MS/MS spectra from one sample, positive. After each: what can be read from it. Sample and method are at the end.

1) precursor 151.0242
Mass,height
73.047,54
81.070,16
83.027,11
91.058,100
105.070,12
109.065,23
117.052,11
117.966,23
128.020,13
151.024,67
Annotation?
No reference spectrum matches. Formula: undetermined. Observed at 125 s.

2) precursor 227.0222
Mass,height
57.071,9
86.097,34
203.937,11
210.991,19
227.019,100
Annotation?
Reads as inorganic or metal-containing ion. A better scan would help confirm this. Estimated probability 0.78. Observed at 125 s.

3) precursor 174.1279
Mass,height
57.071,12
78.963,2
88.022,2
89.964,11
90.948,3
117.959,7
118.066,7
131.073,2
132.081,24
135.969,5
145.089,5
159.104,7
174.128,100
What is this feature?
[M+H]+ of C12H15N; best candidate, uncertain: 2,2,4-Trimethyl-1,2-dihydroquinoline, CC1=CC(C)(C)Nc2ccccc21. Estimated probability 0.64. Observed at 126 s.
Structure candidates for C12H15N [M+H]+, most likely first: 2,2,4-Trimethyl-1,2-dihydroquinoline, CC1=CC(C)(C)Nc2ccccc21 0.64; 3-tert-butyl-1H-indole, CC(C)(C)c1c[nH]c2ccccc12 0.06; 2-tert-butyl-3H-indole, CC(C)(C)C1=Nc2ccccc2C1 0.04; other 0.26
Annotated peaks: 57.071 C4H9+; 118.066 C8H8N+; 131.073 C9H9N+•; 132.081 C9H10N+; 145.089 C10H11N+•; 159.104 C11H13N+•; 174.128 precursor

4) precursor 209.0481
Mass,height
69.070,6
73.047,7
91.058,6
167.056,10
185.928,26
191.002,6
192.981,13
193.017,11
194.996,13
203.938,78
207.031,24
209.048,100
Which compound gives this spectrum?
Reads as inorganic or metal-containing ion. A better scan would help confirm this. Estimated probability 0.78. Observed at 127 s.

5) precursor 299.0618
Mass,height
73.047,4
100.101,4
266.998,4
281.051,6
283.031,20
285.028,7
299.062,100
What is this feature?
Reads as metal adduct ion. Estimated probability 0.52. Observed at 127 s.

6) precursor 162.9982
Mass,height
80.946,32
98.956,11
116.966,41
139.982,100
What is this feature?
Reads as inorganic or metal-containing ion. Estimated probability 0.80. Observed at 128 s.

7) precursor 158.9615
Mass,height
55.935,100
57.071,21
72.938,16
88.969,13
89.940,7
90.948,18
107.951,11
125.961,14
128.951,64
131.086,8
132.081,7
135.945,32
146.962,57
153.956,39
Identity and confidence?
Reads as inorganic or metal-containing ion. Estimated probability 0.80. Observed at 129 s.

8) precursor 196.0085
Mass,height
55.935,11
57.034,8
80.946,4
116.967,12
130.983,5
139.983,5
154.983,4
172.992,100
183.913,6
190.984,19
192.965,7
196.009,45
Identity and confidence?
Reads as inorganic or metal-containing ion. Estimated probability 0.80. Observed at 129 s.

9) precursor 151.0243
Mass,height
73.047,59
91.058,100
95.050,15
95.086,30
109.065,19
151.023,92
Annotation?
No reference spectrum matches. Formula: undetermined. Observed at 130 s.

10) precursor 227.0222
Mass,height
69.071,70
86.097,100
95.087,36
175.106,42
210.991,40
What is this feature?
Reads as inorganic or metal-containing ion. A better scan would help confirm this. Estimated probability 0.78. Observed at 131 s.

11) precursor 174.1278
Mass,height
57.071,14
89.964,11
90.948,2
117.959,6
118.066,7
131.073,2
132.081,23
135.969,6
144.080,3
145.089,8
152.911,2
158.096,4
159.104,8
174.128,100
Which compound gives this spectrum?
[M+H]+ of C12H15N; best candidate, uncertain: 2,2,4-Trimethyl-1,2-dihydroquinoline, CC1=CC(C)(C)Nc2ccccc21. Estimated probability 0.64. Observed at 132 s.
Structure candidates for C12H15N [M+H]+, most likely first: 2,2,4-Trimethyl-1,2-dihydroquinoline, CC1=CC(C)(C)Nc2ccccc21 0.64; 3-tert-butyl-1H-indole, CC(C)(C)c1c[nH]c2ccccc12 0.06; 2-tert-butyl-3H-indole, CC(C)(C)C1=Nc2ccccc2C1 0.04; other 0.26
Annotated peaks: 57.071 C4H9+; 118.066 C8H8N+; 132.081 C9H10N+; 144.080 C10H10N+; 145.089 C10H11N+•; 159.104 C11H13N+•; 174.128 precursor

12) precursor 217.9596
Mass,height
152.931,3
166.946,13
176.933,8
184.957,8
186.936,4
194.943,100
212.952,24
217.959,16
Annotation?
Reads as inorganic or metal-containing ion. Estimated probability 0.80. Observed at 132 s.

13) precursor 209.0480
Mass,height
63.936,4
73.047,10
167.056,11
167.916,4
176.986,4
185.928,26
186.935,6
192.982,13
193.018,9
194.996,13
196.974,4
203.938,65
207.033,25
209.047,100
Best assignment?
Reads as inorganic or metal-containing ion. A better scan would help confirm this. Estimated probability 0.78. Observed at 132 s.

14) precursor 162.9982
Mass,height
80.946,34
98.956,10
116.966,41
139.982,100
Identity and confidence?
Reads as inorganic or metal-containing ion. Estimated probability 0.80. Observed at 133 s.

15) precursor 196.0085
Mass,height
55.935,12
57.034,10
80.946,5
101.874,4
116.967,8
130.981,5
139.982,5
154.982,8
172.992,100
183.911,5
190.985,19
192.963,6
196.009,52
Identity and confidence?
Reads as inorganic or metal-containing ion. Estimated probability 0.80. Observed at 134 s.

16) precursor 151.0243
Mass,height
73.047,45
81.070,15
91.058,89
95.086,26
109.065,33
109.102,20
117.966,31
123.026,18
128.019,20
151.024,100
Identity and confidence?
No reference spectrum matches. Formula: undetermined. Observed at 136 s.

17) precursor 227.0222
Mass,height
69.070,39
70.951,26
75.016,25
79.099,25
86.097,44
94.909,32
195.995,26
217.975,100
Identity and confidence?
Reads as inorganic or metal-containing ion. A better scan would help confirm this. Estimated probability 0.78. Observed at 136 s.

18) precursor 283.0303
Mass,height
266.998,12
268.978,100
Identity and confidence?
Reads as inorganic or metal-containing ion. Estimated probability 0.80. Observed at 136 s.

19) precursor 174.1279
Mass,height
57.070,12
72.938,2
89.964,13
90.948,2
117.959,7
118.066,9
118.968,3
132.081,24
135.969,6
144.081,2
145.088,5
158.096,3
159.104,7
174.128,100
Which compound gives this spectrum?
[M+H]+ of C12H15N; best candidate, uncertain: 2,2,4-Trimethyl-1,2-dihydroquinoline, CC1=CC(C)(C)Nc2ccccc21. Estimated probability 0.65. Observed at 137 s.
Structure candidates for C12H15N [M+H]+, most likely first: 2,2,4-Trimethyl-1,2-dihydroquinoline, CC1=CC(C)(C)Nc2ccccc21 0.65; 3-tert-butyl-1H-indole, CC(C)(C)c1c[nH]c2ccccc12 0.06; 2-tert-butyl-3H-indole, CC(C)(C)C1=Nc2ccccc2C1 0.04; other 0.25
Annotated peaks: 57.070 C4H9+; 118.066 C8H8N+; 132.081 C9H10N+; 144.081 C10H10N+; 145.088 C10H11N+•; 158.096 C11H12N+; 159.104 C11H13N+•; 174.128 precursor

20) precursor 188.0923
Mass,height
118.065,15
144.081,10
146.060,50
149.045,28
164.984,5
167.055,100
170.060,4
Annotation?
Reads as siloxane background ion. Estimated probability 0.95. Observed at 137 s.

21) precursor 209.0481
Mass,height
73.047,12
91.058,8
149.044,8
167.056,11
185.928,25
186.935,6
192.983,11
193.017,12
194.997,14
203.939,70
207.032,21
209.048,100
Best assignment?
Reads as inorganic or metal-containing ion. A better scan would help confirm this. Estimated probability 0.78. Observed at 137 s.

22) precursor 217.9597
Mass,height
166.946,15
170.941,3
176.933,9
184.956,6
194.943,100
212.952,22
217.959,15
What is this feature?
Reads as inorganic or metal-containing ion. Estimated probability 0.80. Observed at 137 s.

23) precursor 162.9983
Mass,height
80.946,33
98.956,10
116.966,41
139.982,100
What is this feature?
Reads as inorganic or metal-containing ion. Estimated probability 0.80. Observed at 138 s.

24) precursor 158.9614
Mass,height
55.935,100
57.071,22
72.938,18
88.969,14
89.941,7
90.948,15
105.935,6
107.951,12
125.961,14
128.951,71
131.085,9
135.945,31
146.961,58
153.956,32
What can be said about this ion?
Reads as inorganic or metal-containing ion. Estimated probability 0.80. Observed at 139 s.

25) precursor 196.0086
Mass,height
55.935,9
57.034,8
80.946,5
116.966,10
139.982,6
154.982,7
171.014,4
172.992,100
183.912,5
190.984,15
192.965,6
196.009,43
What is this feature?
Reads as inorganic or metal-containing ion. Estimated probability 0.80. Observed at 140 s.

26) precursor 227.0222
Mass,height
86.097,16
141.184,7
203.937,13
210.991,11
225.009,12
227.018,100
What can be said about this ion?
Reads as inorganic or metal-containing ion. A better scan would help confirm this. Estimated probability 0.78. Observed at 141 s.

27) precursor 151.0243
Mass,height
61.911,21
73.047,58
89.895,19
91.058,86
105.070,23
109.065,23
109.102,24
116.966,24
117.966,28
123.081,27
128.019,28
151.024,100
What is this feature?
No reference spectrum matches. Formula: undetermined. Observed at 141 s.

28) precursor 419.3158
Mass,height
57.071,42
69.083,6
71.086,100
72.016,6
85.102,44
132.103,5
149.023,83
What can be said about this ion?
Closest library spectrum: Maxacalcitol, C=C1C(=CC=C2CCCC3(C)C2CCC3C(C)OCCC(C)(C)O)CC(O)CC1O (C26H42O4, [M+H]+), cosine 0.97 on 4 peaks; too weak to name it. Ranked ion formulas (unconfirmed): C26H43O4+ (score 0.79, explains 65%). If right, neutral C26H42O4, [M+H]+. Under C26H43O4+: assigned ions: 149.023 C8H5O3+, 85.102 C6H13+, 71.086 C5H11+, 57.071 C4H9+. Observed at 142 s.

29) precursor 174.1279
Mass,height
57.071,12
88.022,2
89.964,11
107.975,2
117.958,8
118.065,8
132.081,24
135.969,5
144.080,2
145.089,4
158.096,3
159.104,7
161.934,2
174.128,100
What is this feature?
[M+H]+ of C12H15N; best candidate, uncertain: 2,2,4-Trimethyl-1,2-dihydroquinoline, CC1=CC(C)(C)Nc2ccccc21. Estimated probability 0.64. Observed at 142 s.
Structure candidates for C12H15N [M+H]+, most likely first: 2,2,4-Trimethyl-1,2-dihydroquinoline, CC1=CC(C)(C)Nc2ccccc21 0.64; 3-tert-butyl-1H-indole, CC(C)(C)c1c[nH]c2ccccc12 0.06; 2-tert-butyl-3H-indole, CC(C)(C)C1=Nc2ccccc2C1 0.04; other 0.26
Annotated peaks: 57.071 C4H9+; 118.065 C8H8N+; 132.081 C9H10N+; 144.080 C10H10N+; 145.089 C10H11N+•; 159.104 C11H13N+•; 174.128 precursor

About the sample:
Species: Desmonostoc sp. PCC 7906
Acquired on: Q Exactive HF
Extract: methanol-water (4:1)
Material: cell pellet
Method: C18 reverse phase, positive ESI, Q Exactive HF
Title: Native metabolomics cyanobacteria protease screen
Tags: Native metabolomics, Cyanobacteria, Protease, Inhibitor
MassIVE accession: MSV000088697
